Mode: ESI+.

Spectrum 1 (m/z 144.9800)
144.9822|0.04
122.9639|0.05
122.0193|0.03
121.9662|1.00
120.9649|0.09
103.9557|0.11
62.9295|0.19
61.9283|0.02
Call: Reads as inorganic or metal-containing ion. Eluted at 7.7 min.

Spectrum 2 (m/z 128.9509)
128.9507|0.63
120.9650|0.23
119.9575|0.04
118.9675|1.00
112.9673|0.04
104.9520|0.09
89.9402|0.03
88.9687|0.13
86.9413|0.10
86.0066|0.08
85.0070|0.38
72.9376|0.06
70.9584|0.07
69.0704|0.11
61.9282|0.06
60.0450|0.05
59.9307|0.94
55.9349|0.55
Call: Reads as inorganic or metal-containing ion. Eluted at 7.8 min.

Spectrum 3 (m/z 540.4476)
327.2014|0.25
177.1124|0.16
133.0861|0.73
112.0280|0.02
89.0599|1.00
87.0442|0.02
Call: Tentatively CCCCCCCCCCCCCCOCCOCCOCCOCCOCCOCCOCCO or a related isomer (C28H58O8, [M+NH4]+). Likely class: Organooxygen compounds. Eluted at 7.8 min.
Peaks: 327.2014 C14H31O8+
Candidates for C28H58O8 [M+NH4]+, with the chance of each: CCCCCCCCCCCCCCOCCOCCOCCOCCOCCOCCOCCO 61% | something else 39%

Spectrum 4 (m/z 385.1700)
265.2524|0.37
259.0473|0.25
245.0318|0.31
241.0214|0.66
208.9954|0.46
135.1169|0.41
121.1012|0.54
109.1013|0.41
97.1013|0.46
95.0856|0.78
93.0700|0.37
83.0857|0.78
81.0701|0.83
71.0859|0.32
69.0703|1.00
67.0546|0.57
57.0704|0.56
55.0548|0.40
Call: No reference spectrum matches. Candidate ion formulas, none certain: C15H29O11+ (70% of fragment height); C28H21N2+ (70% of fragment height). The first would be C15H28O11 as [M+H]+. If C15H29O11+: fragments: 135.1169 C10H15+, 121.1012 C9H13+, 109.1013 C8H13+, 97.1013 C7H13+, 95.0856 C7H11+, 93.0700 C7H9+, 83.0857 C6H11+, 81.0701 C6H9+, 71.0859 C5H11+, 69.0703 C5H9+, 67.0546 C5H7+, 57.0704 C4H9+, 55.0548 C4H7+. Eluted at 7.8 min.

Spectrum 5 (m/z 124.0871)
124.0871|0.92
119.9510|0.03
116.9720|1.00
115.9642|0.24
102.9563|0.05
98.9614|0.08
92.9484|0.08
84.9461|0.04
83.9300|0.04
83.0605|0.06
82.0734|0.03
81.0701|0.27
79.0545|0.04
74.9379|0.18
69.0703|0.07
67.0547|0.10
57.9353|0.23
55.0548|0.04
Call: Reads as inorganic or metal-containing ion. Eluted at 7.8 min.

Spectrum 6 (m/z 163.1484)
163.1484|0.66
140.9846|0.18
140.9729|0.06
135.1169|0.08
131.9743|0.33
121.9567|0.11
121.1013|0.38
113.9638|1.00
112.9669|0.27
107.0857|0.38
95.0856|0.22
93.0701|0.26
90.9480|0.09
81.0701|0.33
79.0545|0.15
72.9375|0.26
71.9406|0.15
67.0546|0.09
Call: The ion is C12H19+. Eluted at 7.8 min.

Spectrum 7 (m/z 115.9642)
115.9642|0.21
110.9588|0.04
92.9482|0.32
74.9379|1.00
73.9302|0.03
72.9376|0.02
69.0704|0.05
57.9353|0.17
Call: Reads as inorganic or metal-containing ion. Eluted at 7.8 min.

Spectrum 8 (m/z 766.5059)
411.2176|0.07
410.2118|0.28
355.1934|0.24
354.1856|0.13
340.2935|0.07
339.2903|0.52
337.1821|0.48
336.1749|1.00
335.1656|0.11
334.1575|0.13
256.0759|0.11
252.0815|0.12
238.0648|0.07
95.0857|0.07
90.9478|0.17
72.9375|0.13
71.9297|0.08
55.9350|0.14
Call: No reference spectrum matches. No confident formula. Small ions: 95.0857 C7H11+. Eluted at 7.8 min.

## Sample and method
Organism or sample type: Mus musculus
MS platform: Q Exactive
Method: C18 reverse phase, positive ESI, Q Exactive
Extract: methanol-water (1:1)
Material: ovary
Sex: female
Data set: ABX 3D Mouse Plates 17-21
